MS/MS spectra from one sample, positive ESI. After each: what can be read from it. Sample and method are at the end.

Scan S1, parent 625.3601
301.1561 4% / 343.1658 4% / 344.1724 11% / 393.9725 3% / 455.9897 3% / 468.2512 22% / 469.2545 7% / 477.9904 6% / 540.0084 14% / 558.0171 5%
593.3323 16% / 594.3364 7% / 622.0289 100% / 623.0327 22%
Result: Ion formula C34H49N4O7+; adduct and structure open. A better scan would help confirm this. Much of the strong signal is not assigned to this ion. It comes off at 250 s.

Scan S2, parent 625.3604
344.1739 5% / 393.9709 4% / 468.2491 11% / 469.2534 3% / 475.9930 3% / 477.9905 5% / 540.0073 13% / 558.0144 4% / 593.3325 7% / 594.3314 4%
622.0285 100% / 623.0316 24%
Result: Ion formula C34H49N4O7+; adduct and structure open. A better scan would help confirm this. Much of the strong signal is not assigned to this ion. It comes off at 252 s.

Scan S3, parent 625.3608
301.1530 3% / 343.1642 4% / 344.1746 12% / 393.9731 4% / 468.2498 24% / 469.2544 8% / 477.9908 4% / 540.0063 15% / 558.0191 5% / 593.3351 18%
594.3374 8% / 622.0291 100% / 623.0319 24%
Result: Best ion formula, uncertain: C34H49N4O7+. A better scan would help confirm this. Much of the strong signal is not assigned to this ion. It comes off at 257 s.

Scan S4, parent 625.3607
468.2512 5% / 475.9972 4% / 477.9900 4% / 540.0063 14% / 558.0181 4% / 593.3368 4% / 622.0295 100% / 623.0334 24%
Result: Ion formula C34H49N4O7+; adduct and structure open. A better scan would help confirm this. Much of the strong signal is not assigned to this ion. It comes off at 259 s.

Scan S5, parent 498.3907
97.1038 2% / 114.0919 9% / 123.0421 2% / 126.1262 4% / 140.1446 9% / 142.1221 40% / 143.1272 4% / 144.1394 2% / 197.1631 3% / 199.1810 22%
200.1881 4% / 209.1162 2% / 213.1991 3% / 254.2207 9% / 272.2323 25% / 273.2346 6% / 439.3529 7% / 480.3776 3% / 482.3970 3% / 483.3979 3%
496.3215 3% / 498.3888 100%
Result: Best ion formula, uncertain: C27H52N3O5+. It comes off at 264 s.
Peak assignments: 114.0919 C6H12NO+ | 142.1221 C8H16NO+ | 199.1810 C11H23N2O+ | 209.1162 C12H17O3+ | 272.2323 C14H30N3O2+ | 439.3529 C25H47N2O4+ | 480.3776 C27H50N3O4+ | 498.3888 C27H52N3O5+ (precursor)

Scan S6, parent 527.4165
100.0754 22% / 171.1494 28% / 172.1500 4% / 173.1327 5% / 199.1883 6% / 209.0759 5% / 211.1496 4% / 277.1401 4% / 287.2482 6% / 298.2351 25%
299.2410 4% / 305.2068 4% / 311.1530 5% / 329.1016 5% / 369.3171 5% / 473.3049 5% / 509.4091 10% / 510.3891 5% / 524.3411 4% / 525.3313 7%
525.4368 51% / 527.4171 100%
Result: C28H55N4O5+; most likely C28H54N4O5 as [M+H]+. No structure assigned. A better scan would help confirm this. It comes off at 264 s.
Peak assignments: 100.0754 C5H10NO+ | 171.1494 C9H19N2O+ | 173.1327 C13H17+ | 287.2482 C19H31N2+ | 305.2068 C14H29N2O5+ | 510.3891 C28H52N3O5+ | 527.4171 C28H55N4O5+ (precursor)

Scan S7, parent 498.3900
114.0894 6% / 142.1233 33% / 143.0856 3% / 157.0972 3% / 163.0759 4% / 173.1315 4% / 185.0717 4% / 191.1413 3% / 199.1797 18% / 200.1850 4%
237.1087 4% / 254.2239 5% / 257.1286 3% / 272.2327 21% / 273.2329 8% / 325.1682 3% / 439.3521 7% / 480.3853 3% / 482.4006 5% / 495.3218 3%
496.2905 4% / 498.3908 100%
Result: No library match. No formula scored well. Fragments with one fitting formula: 173.1315 C13H17+, 157.0972 C7H13N2O2+, 143.0856 C11H11+. It comes off at 266 s.

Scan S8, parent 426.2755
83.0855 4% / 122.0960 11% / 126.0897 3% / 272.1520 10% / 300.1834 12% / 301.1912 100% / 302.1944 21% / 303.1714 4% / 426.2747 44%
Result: Best ion formula, uncertain: C25H36N3O3+. It comes off at 267 s.
Peak assignments: 122.0960 C8H12N+ | 272.1520 C16H20N2O2+• | 300.1834 C18H24N2O2+• | 301.1912 C18H25N2O2+ | 303.1714 C17H23N2O3+ | 426.2747 C25H36N3O3+ (precursor)

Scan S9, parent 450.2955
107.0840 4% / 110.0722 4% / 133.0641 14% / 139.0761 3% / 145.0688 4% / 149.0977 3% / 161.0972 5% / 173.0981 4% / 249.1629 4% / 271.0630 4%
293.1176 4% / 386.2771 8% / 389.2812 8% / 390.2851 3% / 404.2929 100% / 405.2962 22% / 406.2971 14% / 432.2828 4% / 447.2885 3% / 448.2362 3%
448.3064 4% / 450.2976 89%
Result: Best ion formula, uncertain: C24H40N3O5+. A better scan would help confirm this. It comes off at 269 s.

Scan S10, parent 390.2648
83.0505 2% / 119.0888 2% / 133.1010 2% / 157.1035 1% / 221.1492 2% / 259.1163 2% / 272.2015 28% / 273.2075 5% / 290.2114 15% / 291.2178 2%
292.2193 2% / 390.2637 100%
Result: C23H36NO4+; most likely C23H35NO4 as [M+H]+. No structure assigned. It comes off at 272 s.
Peak assignments: 133.1010 C10H13+ | 272.2015 C18H26NO+ | 290.2114 C18H28NO2+ | 390.2637 C23H36NO4+ (precursor)

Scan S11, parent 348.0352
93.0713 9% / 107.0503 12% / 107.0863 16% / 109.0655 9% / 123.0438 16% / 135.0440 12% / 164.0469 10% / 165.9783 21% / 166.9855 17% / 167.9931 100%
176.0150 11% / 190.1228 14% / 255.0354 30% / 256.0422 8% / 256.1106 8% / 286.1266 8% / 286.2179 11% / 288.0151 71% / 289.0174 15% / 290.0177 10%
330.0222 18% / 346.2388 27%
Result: C16H14NO4S2+; most likely C16H13NO4S2 as [M+H]+. No structure assigned. Likely class: Benzothiazoles. It comes off at 273 s.
Peak assignments: 109.0655 C7H9O+ | 123.0438 C7H7O2+ | 135.0440 C8H7O2+ | 164.0469 C9H8O3+• | 165.9783 C7H4NS2+ | 166.9855 C7H5NS2+• | 167.9931 C7H6NS2+ | 255.0354 C14H9NO2S+• | 256.0422 C14H10NO2S+ | 288.0151 C14H10NO2S2+

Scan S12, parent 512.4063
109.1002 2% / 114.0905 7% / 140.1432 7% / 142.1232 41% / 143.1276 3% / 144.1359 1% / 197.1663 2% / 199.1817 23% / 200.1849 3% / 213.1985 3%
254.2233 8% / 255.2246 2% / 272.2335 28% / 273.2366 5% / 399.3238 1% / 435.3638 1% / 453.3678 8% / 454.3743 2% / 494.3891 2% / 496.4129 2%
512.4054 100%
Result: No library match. No formula scored well. Fragments with one fitting formula: 142.1232 C8H16NO+, 140.1432 C9H18N+. It comes off at 273 s.

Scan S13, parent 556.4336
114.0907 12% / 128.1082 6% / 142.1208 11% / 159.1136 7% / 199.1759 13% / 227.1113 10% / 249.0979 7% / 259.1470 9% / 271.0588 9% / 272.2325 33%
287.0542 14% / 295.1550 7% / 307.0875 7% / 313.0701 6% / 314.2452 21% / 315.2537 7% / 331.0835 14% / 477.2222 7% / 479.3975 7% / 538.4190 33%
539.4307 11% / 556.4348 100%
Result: C30H58N3O6+; most likely C30H57N3O6 as [M+H]+. No structure assigned. A better scan would help confirm this. It comes off at 279 s.
Peak assignments: 114.0907 C6H12NO+ | 259.1470 C20H19+ | 272.2325 C14H30N3O2+ | 295.1550 C16H23O5+ | 315.2537 C18H35O4+ | 479.3975 C29H53NO4+• | 538.4190 C30H56N3O5+ | 539.4307 C30H57N3O5+• | 556.4348 C30H58N3O6+ (precursor)

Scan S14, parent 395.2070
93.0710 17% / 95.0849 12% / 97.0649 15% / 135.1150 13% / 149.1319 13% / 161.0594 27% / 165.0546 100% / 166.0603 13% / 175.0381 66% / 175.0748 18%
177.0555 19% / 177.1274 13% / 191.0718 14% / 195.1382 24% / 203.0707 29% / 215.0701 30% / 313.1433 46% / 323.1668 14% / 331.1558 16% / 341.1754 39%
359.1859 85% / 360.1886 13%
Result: C21H31O7+; most likely C21H30O7 as [M+H]+. No structure assigned. It comes off at 290 s.
Peak assignments: 95.0849 C7H11+ | 97.0649 C6H9O+ | 149.1319 C11H17+ | 161.0594 C10H9O2+ | 165.0546 C9H9O3+ | 175.0381 C10H7O3+ | 175.0748 C11H11O2+ | 177.1274 C12H17O+ | 195.1382 C12H19O2+ | 203.0707 C12H11O3+ | 215.0701 C13H11O3+ | 313.1433 C19H21O4+ | 341.1754 C21H25O4+ | 359.1859 C21H27O5+

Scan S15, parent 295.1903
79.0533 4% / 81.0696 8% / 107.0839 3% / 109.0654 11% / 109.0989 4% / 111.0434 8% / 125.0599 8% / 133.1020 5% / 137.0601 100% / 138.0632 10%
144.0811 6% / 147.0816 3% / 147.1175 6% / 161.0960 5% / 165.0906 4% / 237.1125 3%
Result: C17H27O4+; most likely C17H26O4 as [M+H]+. No structure assigned. A better scan would help confirm this. It comes off at 317 s.
Peak assignments: 81.0696 C6H9+ | 109.0654 C7H9O+ | 111.0434 C6H7O2+ | 125.0599 C7H9O2+ | 133.1020 C10H13+ | 137.0601 C8H9O2+ | 147.1175 C11H15+ | 161.0960 C11H13O+

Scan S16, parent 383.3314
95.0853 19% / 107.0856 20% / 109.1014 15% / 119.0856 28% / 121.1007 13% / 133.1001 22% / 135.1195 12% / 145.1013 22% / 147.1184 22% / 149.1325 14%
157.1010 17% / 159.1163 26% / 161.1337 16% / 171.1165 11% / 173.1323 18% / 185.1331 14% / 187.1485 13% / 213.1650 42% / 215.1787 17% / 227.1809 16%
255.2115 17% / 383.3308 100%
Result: Ion formula C27H43O+; adduct and structure open. Likely class: Steroids and steroid derivatives. It comes off at 331 s.
Peak assignments: 95.0853 C7H11+ | 107.0856 C8H11+ | 109.1014 C8H13+ | 119.0856 C9H11+ | 121.1007 C9H13+ | 133.1001 C10H13+ | 145.1013 C11H13+ | 149.1325 C11H17+ | 157.1010 C12H13+ | 159.1163 C12H15+ | 171.1165 C13H15+ | 173.1323 C13H17+ | 185.1331 C14H17+ | 187.1485 C14H19+ | 215.1787 C16H23+ | 255.2115 C19H27+ | 383.3308 C27H43O+ (precursor)

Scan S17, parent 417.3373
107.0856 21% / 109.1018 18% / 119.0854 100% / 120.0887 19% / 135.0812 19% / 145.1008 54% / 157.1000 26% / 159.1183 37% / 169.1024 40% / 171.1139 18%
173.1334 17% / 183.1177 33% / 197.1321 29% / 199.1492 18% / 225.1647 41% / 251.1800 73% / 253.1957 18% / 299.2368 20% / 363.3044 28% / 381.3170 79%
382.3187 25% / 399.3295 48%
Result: Ion formula C27H45O3+; adduct and structure open. A better scan would help confirm this. It comes off at 353 s.

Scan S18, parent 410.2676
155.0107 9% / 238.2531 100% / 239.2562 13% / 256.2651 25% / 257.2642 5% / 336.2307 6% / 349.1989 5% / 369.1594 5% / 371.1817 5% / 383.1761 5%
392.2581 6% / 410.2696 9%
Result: C19H41NO6P+; most likely C19H40NO6P as [M+H]+. No structure assigned. A better scan would help confirm this. It comes off at 360 s.
Peak assignments: 155.0107 C3H8O5P+ | 238.2531 C16H32N+ | 336.2307 C16H35NO4P+ | 410.2696 C19H41NO6P+ (precursor)

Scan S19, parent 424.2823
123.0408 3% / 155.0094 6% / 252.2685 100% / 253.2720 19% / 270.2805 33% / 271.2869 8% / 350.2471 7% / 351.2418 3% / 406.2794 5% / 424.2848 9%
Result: C20H43NO6P+; most likely C20H42NO6P as [M+H]+. No structure assigned. Likely class: Glycerophospholipids. A better scan would help confirm this. It comes off at 376 s.
Peak assignments: 155.0094 C3H8O5P+ | 252.2685 C17H34N+ | 424.2848 C20H43NO6P+ (precursor)

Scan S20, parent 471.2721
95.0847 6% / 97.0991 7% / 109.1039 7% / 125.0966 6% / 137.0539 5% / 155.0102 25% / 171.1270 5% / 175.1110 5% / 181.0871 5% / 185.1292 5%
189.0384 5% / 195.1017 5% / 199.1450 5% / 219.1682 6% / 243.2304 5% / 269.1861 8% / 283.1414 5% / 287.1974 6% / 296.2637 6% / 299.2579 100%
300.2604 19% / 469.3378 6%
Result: Tentatively the lipid LPG 15:0 (C21H43O9P, [M+H]+). It comes off at 377 s.
Peak assignments: 95.0847 C7H11+ | 125.0966 C8H13O+ | 155.0102 C3H8O5P+ | 175.1110 C12H15O+ | 189.0384 C7H9O6+ | 195.1017 C11H15O3+ | 243.2304 C15H31O2+ | 269.1861 C12H30O4P+ | 299.2579 C18H35O3+

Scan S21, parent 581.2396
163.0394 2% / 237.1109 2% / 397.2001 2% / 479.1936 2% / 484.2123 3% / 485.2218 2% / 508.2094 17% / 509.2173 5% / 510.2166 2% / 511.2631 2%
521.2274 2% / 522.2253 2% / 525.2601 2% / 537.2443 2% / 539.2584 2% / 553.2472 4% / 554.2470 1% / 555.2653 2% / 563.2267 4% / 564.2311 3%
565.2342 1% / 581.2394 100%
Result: Best ion formula, uncertain: C33H33N4O6+. It comes off at 387 s.
Chance of each structure for C33H32N4O6 [M+H]+: CCC1=C(C)c2cc3nc(cc4[nH]c(c5c6[nH]c(cc1n2)c(C)c6OC(=O)C5=O)C(CCC(=O)O)C4C)C(C)=C3C1CO1 (in silico), p=9% | CCC1=C(C)c2cc3nc(cc4[nH]c(c5c6[nH]c(cc1n2)c(C)c6C(=O)OC5=O)C(CCC(=O)O)C4C)C(C)=C3C(C)=O, p=6% | C=CC1=C(C)c2nc1cc1nc(cc3[nH]c(cc4[nH]c(c(C)c4CCC(=O)O)c2C(=O)O)c(C(=O)O)c3C)C(CC)=C1C, p=4% | not listed, p=81%
Peak assignments: 163.0394 C9H7O3+ | 237.1109 C13H17O4+ | 484.2123 C30H30NO5+ | 508.2094 C32H30NO5+ | 509.2173 C30H29N4O4+ | 563.2267 C33H31N4O5+ | 581.2394 C33H33N4O6+ (precursor)

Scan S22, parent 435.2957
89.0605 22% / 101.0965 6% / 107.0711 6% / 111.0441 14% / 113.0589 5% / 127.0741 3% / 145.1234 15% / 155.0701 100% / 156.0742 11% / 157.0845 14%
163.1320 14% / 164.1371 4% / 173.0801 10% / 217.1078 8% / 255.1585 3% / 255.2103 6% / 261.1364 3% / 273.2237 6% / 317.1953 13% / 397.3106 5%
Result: Likely Bis[2-(2-butoxyethoxy)ethyl] hexandioate, CCCCOCCOCCOC(=O)CCCCC(=O)OCCOCCOCCCC (C22H42O8, [M+H]+). It comes off at 394 s.
Chance of each structure for C22H42O8 [M+H]+: Bis[2-(2-butoxyethoxy)ethyl] hexandioate, CCCCOCCOCCOC(=O)CCCCC(=O)OCCOCCOCCCC, p=73% | bis[2-[2-(2-methylpropoxy)ethoxy]ethyl] hexanedioate, CC(C)COCCOCCOC(=O)CCCCC(=O)OCCOCCOCC(C)C, p=5% | not listed, p=22%
Peak assignments: 89.0605 C4H9O2+ | 101.0965 C6H13O+ (*CCOCCCC) | 111.0441 C6H7O2+ | 113.0589 C6H9O2+ | 155.0701 C8H11O3+ | 163.1320 C8H19O3+ (*OCCOCCOCCCC) | 173.0801 C8H13O4+ | 217.1078 C10H17O5+ | 255.2103 C19H27+ | 317.1953 C16H29O6+ (*CCOC(=O)CCCCC(=O)OCCOCCOCCCC)

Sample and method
Species: Ceratotherium simum simum
Mass spectrometer: maXis
Preparation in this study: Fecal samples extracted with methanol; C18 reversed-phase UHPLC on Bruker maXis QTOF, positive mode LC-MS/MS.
Study design: Untargeted LC-MS/MS metabolomics of rhinoceros fecal extracts from a zoo, collected across many animals and time points. The design includes blanks, pooled QC, spiked QC and standard mixes.
Extract: methanol
Method: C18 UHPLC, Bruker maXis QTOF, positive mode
Material: feces
Data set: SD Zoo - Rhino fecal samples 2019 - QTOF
Tags: rhino, transition, fecal metabolome
Repository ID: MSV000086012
